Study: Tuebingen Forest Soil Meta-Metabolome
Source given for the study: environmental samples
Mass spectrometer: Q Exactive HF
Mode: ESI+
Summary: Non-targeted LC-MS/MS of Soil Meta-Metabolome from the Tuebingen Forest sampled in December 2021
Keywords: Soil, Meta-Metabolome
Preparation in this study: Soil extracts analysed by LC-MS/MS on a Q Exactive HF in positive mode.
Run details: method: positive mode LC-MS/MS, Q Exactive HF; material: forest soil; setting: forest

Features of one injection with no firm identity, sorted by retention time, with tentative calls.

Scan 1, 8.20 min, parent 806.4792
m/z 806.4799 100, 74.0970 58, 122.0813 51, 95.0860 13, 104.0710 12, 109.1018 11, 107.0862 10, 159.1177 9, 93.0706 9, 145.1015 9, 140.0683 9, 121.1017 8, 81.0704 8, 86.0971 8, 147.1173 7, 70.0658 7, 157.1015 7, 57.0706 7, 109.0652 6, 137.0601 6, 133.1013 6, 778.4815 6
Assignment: Fragments with one fitting formula: 157.1015 C12H13+, 137.0601 C8H9O2+, 122.0813 C4H12NO3+, 109.0652 C7H9O+, 104.0710 C4H10NO2+, 95.0860 C7H11+, 81.0704 C6H9+.

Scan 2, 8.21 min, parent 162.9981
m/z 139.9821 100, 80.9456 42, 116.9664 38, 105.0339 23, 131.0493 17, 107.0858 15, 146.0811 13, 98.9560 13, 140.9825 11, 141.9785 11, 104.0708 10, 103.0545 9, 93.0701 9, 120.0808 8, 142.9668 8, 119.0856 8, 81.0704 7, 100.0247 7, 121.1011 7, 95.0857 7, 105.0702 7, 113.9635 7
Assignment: Reads as inorganic or metal-containing ion. A better scan would help confirm this.

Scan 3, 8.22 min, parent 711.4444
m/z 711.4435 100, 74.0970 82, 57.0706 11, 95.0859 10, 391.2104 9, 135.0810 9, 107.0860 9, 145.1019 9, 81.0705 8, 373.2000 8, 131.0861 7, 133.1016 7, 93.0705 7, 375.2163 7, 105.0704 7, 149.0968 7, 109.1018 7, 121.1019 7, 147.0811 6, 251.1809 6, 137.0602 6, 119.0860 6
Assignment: Fragments with one fitting formula: 137.0602 C8H9O2+, 135.0810 C9H11O+, 131.0861 C10H11+, 119.0860 C9H11+, 107.0860 C8H11+, 105.0704 C8H9+, 95.0859 C7H11+, 93.0705 C7H9+.

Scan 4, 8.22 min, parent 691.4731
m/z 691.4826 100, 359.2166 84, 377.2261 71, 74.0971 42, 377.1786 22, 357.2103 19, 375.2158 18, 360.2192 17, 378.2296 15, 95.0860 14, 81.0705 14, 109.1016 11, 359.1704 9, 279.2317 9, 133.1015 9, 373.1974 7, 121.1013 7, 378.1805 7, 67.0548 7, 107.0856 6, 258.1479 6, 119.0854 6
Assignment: Fragments with one fitting formula: 119.0854 C9H11+, 109.1016 C8H13+, 107.0856 C8H11+, 95.0860 C7H11+, 67.0548 C5H7+.

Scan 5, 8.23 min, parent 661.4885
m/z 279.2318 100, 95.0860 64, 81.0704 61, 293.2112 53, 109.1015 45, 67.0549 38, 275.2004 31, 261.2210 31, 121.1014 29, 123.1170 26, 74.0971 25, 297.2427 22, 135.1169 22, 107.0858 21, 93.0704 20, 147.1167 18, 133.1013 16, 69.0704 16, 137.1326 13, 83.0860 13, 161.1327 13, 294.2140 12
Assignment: Fragments with one fitting formula: 161.1327 C12H17+, 137.1326 C10H17+, 109.1015 C8H13+, 107.0858 C8H11+, 95.0860 C7H11+, 93.0704 C7H9+, 83.0860 C6H11+, 81.0704 C6H9+.

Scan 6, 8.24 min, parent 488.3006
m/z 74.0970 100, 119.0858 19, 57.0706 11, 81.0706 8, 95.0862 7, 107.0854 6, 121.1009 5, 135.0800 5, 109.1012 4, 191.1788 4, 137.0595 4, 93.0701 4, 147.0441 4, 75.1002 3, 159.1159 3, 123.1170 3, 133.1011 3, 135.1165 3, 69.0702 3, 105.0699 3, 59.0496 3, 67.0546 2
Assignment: Tentative composition C28H42NO6+. A better scan would help confirm this.
Peak formulas, by exact mass: 57.0706 C4H9+; 74.0970 C4H12N+; 81.0706 C6H9+; 95.0862 C7H11+; 107.0854 C8H11+; 109.1012 C8H13+; 119.0858 C9H11+; 135.0800 C9H11O+; 191.1788 C14H23+

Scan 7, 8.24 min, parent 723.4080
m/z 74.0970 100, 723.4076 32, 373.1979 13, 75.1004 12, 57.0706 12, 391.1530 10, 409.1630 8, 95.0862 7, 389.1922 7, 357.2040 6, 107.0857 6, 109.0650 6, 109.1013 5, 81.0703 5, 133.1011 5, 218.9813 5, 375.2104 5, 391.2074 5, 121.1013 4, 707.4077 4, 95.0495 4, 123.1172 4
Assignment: Fragments with one fitting formula: 109.1013 C8H13+, 109.0650 C7H9O+, 107.0857 C8H11+, 81.0703 C6H9+.

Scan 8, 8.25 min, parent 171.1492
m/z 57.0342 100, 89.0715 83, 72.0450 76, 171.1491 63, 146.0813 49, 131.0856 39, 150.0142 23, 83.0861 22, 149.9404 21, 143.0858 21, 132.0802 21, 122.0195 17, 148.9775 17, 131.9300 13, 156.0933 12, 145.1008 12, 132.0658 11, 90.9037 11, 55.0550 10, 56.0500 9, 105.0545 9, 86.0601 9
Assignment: C9H19N2O+; most likely C9H18N2O as [M+H]+. No structure assigned.
Peak formulas, by exact mass: 55.0550 C4H7+; 56.0500 C3H6N+; 57.0342 C3H5O+; 72.0450 C3H6NO+ (C6H13N lost); 83.0861 C6H11+ (C3H8N2O lost); 86.0601 C4H8NO+ (C5H11N lost); 89.0715 C3H9N2O+ (C6H10 lost); 171.1491 C9H19N2O+ (precursor)

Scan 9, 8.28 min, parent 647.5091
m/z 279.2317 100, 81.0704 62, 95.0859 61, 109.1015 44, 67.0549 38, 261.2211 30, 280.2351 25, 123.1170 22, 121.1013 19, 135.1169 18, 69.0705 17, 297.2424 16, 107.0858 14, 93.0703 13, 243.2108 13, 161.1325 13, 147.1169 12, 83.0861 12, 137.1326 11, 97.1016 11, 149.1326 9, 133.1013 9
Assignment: Tentative composition C36H71O9+. Another ion of the same compound would help confirm this.
Peak formulas, by exact mass: 67.0549 C5H7+; 69.0705 C5H9+; 81.0704 C6H9+; 83.0861 C6H11+; 93.0703 C7H9+; 95.0859 C7H11+; 97.1016 C7H13+; 107.0858 C8H11+; 109.1015 C8H13+; 137.1326 C10H17+; 149.1326 C11H17+; 161.1325 C12H17+; 243.2108 C18H27+; 261.2211 C18H29O+; 279.2317 C18H31O2+; 297.2424 C18H33O3+

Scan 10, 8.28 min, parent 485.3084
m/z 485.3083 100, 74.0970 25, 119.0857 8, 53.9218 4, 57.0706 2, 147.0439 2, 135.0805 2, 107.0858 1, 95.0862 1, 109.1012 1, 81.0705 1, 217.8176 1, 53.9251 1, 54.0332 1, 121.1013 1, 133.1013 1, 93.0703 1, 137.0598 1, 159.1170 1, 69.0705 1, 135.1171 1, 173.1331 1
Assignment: Fragments with one fitting formula: 135.0805 C9H11O+, 119.0857 C9H11+, 109.1012 C8H13+, 107.0858 C8H11+.

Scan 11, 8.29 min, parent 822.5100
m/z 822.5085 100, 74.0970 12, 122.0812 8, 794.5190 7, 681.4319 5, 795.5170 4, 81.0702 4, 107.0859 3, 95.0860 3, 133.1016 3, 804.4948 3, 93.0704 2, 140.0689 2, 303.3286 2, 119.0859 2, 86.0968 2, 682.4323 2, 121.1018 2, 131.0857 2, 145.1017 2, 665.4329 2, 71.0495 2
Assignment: Tentative composition C42H69N7NaO8+. Another ion of the same compound would help confirm this.
Peak formulas, by exact mass: 71.0495 C4H7O+; 74.0970 C4H12N+; 81.0702 C6H9+; 86.0968 C5H12N+; 93.0704 C7H9+; 95.0860 C7H11+; 107.0859 C8H11+; 119.0859 C9H11+; 122.0812 C4H12NO3+; 131.0857 C10H11+; 665.4329 C32H60N5NaO8+•; 681.4319 C35H58N6NaO6+; 822.5085 C42H69N7NaO8+ (precursor)

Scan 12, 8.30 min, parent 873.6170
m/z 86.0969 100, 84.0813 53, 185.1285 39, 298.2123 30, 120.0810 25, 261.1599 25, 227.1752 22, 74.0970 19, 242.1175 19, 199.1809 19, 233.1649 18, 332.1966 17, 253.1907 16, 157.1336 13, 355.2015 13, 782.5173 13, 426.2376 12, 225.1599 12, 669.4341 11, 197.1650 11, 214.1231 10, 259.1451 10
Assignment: Fragments with one fitting formula: 157.1336 C8H17N2O+, 120.0810 C8H10N+, 86.0969 C5H12N+, 84.0813 C5H10N+. Often a marker: 120.0810 (phenylalanine immonium), 86.0969 (leucine or isoleucine immonium), 84.0813 (lysine or pipecolate immonium); isomers are possible.

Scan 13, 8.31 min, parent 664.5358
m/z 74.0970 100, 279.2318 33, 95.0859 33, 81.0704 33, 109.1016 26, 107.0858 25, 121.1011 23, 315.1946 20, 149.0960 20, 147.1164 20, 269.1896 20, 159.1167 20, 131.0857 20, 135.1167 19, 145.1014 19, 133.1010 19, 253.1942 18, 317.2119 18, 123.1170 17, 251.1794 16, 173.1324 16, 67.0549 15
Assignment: Ion formula C36H74NO9+; adduct and structure open. A better scan would help confirm this.
Peak formulas, by exact mass: 67.0549 C5H7+; 81.0704 C6H9+; 95.0859 C7H11+; 107.0858 C8H11+; 109.1016 C8H13+; 131.0857 C10H11+; 149.0960 C10H13O+; 173.1324 C13H17+; 251.1794 C19H23+; 269.1896 C19H25O+; 279.2318 C18H31O2+; 317.2119 C20H29O3+

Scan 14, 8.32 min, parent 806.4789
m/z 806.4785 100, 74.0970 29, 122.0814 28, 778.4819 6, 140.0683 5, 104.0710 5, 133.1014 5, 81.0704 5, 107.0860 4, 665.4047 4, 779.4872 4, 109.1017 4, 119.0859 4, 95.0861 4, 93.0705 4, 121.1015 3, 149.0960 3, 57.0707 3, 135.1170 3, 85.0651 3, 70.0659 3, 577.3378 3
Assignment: Fragments with one fitting formula: 149.0960 C10H13O+, 122.0814 C4H12NO3+, 119.0859 C9H11+, 109.1017 C8H13+, 107.0860 C8H11+, 104.0710 C4H10NO2+, 95.0861 C7H11+, 85.0651 C5H9O+, 81.0704 C6H9+.

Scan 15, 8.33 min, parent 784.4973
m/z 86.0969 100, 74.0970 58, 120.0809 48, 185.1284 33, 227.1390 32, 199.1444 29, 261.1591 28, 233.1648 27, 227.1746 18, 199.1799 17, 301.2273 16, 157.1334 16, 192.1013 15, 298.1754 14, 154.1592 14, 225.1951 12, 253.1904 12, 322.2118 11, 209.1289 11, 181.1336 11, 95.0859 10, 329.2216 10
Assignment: Fragments with one fitting formula: 157.1334 C8H17N2O+, 154.1592 C10H20N+, 120.0809 C8H10N+, 95.0859 C7H11+, 86.0969 C5H12N+, 74.0970 C4H12N+. Often a marker: 120.0809 (phenylalanine immonium), 86.0969 (leucine or isoleucine immonium); isomers are possible.

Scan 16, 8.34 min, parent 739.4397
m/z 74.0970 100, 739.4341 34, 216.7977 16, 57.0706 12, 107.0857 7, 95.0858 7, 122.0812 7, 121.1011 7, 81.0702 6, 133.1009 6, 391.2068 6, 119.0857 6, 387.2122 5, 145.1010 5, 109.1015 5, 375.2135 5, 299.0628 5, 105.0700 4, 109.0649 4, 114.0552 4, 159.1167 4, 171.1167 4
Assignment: Fragments with one fitting formula: 122.0812 C4H12NO3+, 119.0857 C9H11+, 107.0857 C8H11+, 95.0858 C7H11+, 81.0702 C6H9+.

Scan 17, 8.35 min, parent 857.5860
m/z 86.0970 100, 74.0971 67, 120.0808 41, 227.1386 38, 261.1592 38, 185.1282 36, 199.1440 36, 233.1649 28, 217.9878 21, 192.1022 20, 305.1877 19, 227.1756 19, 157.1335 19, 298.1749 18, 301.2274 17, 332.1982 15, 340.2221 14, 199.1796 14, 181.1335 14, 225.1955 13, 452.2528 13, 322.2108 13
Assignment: Fragments with one fitting formula: 157.1335 C8H17N2O+, 120.0808 C8H10N+, 86.0970 C5H12N+. Often a marker: 120.0808 (phenylalanine immonium), 86.0970 (leucine or isoleucine immonium); isomers are possible.

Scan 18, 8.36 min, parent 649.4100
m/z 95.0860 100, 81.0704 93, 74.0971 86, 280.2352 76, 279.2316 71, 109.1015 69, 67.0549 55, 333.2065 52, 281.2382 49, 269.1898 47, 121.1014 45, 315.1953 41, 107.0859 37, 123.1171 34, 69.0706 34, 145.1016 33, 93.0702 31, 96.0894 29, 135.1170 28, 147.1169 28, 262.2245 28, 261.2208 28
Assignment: Fragments with one fitting formula: 109.1015 C8H13+, 107.0859 C8H11+, 95.0860 C7H11+, 93.0702 C7H9+, 81.0704 C6H9+.

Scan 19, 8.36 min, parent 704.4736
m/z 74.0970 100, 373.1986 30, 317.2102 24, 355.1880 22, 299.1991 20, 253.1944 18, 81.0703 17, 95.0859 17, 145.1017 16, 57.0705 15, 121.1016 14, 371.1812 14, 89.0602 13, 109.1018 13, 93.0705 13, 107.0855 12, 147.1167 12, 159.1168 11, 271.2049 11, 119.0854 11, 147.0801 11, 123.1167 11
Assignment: Fragments with one fitting formula: 147.0801 C10H11O+, 119.0854 C9H11+, 109.1018 C8H13+, 107.0855 C8H11+, 95.0859 C7H11+, 89.0602 C4H9O2+, 81.0703 C6H9+.

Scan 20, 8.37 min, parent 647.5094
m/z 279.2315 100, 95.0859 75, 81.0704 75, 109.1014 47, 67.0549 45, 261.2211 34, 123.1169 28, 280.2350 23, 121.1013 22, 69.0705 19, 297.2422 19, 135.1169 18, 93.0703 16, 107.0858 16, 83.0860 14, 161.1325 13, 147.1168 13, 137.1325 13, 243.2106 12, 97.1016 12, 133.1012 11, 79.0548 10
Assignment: Tentative composition C36H71O9+. Another ion of the same compound would help confirm this.
Peak formulas, by exact mass: 67.0549 C5H7+; 69.0705 C5H9+; 79.0548 C6H7+; 81.0704 C6H9+; 83.0860 C6H11+; 93.0703 C7H9+; 95.0859 C7H11+; 97.1016 C7H13+; 107.0858 C8H11+; 109.1014 C8H13+; 137.1325 C10H17+; 161.1325 C12H17+; 243.2106 C18H27+; 261.2211 C18H29O+; 279.2315 C18H31O2+; 297.2422 C18H33O3+

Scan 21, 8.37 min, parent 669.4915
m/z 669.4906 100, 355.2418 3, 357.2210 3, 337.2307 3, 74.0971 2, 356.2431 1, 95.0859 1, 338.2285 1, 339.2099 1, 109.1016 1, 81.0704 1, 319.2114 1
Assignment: Tentative composition C36H70NaO9+. A better scan would help confirm this.

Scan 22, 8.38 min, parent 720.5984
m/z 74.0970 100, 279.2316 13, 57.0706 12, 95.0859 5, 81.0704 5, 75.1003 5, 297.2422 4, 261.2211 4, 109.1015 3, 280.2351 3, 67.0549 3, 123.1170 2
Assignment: Formula candidates: C40H82NO9+ 0.44.
